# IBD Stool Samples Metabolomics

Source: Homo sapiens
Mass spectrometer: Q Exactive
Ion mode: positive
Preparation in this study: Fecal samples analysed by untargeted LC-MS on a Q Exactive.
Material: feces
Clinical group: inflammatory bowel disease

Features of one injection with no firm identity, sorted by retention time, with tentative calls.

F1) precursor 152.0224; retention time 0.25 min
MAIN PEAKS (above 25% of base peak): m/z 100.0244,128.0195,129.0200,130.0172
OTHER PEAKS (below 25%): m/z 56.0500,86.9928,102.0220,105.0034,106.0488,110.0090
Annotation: No confident formula. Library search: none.

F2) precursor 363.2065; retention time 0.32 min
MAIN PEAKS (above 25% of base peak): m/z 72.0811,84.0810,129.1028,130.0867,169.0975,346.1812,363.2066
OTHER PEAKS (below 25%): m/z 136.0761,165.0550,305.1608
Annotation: Mass differences fit NH3 to 346.1812. Fragment formulas: 346.1812 C15H28N3O4S+, 169.0975 C8H13N2O2+, 130.0867 C6H12NO2+, 129.1028 C6H13N2O+, 84.0810 C5H10N+, 72.0811 C4H10N+. Best ion formula, uncertain: C15H31N4O4S+.

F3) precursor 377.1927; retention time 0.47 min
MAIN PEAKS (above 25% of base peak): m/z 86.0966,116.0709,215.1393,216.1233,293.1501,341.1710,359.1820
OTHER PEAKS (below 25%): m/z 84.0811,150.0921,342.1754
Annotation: Mass differences fit H2O to 359.1820, 2 H2O to 341.1710, C6H10O5 to 215.1393. Assigned ions: 341.1710 C16H25N2O6+, 293.1501 C15H21N2O4+. Likely formula C16H28N2O8 ([M+H]+, ion C16H29N2O8+). Likely class: Carboxylic acids and derivatives.
Candidates for C16H28N2O8 [M+H]+, with the chance of each: 0.09 CC(C)C(NCC(=O)C(O)C(O)C(O)CO)C(=O)N1CCCC1C(=O)O (in silico) | 0.05 CC(C)C(NCC1(O)OC(CO)C(O)C1O)C(=O)N1CCCC1C(=O)O (in silico) | 0.86 none of these

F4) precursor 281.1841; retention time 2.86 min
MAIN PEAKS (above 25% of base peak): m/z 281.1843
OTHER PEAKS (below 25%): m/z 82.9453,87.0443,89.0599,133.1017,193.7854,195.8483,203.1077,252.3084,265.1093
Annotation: Composition C13H26N2NaO3+; not identified further. This ion alone may not settle the call.

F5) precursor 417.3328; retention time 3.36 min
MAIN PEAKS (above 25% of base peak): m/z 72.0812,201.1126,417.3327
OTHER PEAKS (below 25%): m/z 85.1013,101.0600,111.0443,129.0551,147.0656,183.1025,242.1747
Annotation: Best ion formula, uncertain: C22H45N2O5+. This ion alone may not settle the call.

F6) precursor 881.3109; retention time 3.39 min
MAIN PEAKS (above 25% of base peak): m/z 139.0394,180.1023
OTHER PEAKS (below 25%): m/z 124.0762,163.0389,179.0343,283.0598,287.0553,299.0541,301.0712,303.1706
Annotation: Best ion formula, uncertain: C42H57O16S2+. This ion alone may not settle the call.

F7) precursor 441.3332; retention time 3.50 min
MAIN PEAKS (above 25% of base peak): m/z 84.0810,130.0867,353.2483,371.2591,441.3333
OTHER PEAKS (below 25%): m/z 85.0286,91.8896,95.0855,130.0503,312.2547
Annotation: Likely formula C24H44N2O5 ([M+H]+, ion C24H45N2O5+). A better scan would help confirm this.

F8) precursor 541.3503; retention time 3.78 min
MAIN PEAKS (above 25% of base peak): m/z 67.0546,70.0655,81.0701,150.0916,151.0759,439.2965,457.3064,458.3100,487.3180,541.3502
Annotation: Mass differences fit 3 H2O to 487.3180. Fragment formulas: 457.3064 C27H41N2O4+, 150.0916 C9H12NO+, 70.0655 C4H8N+. Best ion formula, uncertain: C28H49N2O8+.

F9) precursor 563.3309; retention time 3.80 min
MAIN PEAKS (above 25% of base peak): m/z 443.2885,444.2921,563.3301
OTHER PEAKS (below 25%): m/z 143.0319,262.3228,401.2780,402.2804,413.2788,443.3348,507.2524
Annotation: Mass differences fit C6H10O5 to 401.2780. Fragments: 443.2885 C24H40N2NaO4+, 413.2788 C23H38N2NaO3+, 401.2780 C22H38N2NaO3+. Likely formula C28H48N2O8 ([M+Na]+, ion C28H48N2NaO8+).

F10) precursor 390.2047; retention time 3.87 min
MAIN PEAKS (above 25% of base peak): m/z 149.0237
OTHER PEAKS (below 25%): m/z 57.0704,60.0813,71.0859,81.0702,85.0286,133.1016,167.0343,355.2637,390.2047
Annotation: By mass alone: 85.0286 C4H5O2+, 71.0859 C5H11+, 57.0704 C4H9+. Commonly read as 85.0286 (the acylcarnitine marker), though other structures fit. Tentative formulas, best first: C18H33NO6P+ 0.21. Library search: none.

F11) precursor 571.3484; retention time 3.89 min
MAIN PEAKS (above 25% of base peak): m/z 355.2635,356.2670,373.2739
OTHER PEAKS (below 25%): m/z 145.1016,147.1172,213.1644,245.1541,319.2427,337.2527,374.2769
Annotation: Main product ions: 373.2739 C24H37O3+, 245.1541 C16H21O2+. Composition C30H51O10+; not identified further. Some main peaks are unassigned, so the spectrum may be mixed.

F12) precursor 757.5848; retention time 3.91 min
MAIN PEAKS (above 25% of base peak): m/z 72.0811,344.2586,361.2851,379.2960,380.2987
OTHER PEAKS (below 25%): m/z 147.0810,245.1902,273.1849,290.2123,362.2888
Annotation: Main product ions: 379.2960 C22H39N2O3+, 361.2851 C22H37N2O2+. Best ion formula, uncertain: C44H77N4O6+.

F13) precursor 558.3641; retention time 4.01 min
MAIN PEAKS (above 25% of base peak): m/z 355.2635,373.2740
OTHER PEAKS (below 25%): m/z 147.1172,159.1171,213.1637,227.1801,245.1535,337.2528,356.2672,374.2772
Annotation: Assigned ions: 245.1535 C16H21O2+, 213.1637 C16H21+, 159.1171 C12H15+. Likely formula C29H48O9 ([M+NH4]+, ion C29H52NO9+). Some main peaks are unassigned, so the spectrum may be mixed.

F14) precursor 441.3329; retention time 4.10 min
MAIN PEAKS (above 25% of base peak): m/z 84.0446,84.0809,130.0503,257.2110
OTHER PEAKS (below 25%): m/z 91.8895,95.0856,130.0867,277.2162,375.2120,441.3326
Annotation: Assigned ions: 130.0503 C5H8NO3+, 84.0809 C5H10N+, 84.0446 C4H6NO+. Best ion formula, uncertain: C24H45N2O5+.

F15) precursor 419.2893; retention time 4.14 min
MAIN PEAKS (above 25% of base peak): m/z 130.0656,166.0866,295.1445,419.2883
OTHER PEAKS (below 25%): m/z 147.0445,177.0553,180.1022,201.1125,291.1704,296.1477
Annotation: By mass alone: 166.0866 C9H12NO2+, 130.0656 C9H8N+. Commonly read as 130.0656 (indole methylene), though other structures fit. No confident formula. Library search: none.

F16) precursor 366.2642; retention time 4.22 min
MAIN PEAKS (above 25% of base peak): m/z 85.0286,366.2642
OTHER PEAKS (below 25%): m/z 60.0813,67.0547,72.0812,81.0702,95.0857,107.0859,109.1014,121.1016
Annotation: Main product ions: 85.0286 C4H5O2+, 72.0812 C4H10N+, 60.0813 C3H10N+. Tentatively the lipid CAR 14:3 (C21H35NO4, [M+H]+).

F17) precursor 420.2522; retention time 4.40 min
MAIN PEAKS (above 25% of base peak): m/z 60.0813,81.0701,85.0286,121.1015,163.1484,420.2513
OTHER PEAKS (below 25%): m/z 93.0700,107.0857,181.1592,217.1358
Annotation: Best ion formula, uncertain: C22H39KNO4+. This ion alone may not settle the call.

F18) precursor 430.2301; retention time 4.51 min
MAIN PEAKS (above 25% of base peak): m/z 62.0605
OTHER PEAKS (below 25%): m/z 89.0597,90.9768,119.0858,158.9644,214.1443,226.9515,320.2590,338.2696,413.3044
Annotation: By mass alone: 119.0858 C9H11+, 89.0597 C4H9O2+, 62.0605 C2H8NO+. No confident formula. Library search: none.

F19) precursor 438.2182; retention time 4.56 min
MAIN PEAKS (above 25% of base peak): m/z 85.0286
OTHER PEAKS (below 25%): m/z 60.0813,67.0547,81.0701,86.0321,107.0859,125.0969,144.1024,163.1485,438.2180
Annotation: By mass alone: 85.0286 C4H5O2+, 60.0813 C3H10N+. Commonly read as 85.0286 (the acylcarnitine marker), though other structures fit. No confident formula. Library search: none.

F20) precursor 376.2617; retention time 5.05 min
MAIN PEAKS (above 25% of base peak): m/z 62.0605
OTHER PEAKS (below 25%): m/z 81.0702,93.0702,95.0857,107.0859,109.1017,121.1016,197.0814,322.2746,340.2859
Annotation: By mass alone: 95.0857 C7H11+, 81.0702 C6H9+, 62.0605 C2H8NO+. Tentative formulas, best first: C19H39NO4P+ 0.11. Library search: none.

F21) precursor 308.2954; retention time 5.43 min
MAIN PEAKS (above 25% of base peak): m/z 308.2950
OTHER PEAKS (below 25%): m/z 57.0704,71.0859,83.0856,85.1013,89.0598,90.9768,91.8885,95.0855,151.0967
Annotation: By mass alone: 89.0598 C4H9O2+, 71.0859 C5H11+, 57.0704 C4H9+. Commonly read as 89.0598 (polyethylene glycol unit), though other structures fit. No confident formula. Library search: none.

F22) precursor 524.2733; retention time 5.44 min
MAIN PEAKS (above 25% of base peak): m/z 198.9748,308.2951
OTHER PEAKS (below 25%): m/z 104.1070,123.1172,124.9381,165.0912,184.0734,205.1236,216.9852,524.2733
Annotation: By mass alone: 123.1172 C9H15+, 104.1070 C5H14NO+. No confident formula. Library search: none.

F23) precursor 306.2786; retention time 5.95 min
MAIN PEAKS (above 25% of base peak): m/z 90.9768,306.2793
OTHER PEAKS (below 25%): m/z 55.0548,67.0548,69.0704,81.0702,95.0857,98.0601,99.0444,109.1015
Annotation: By mass alone: 95.0857 C7H11+, 81.0702 C6H9+, 67.0548 C5H7+. No confident formula. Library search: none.
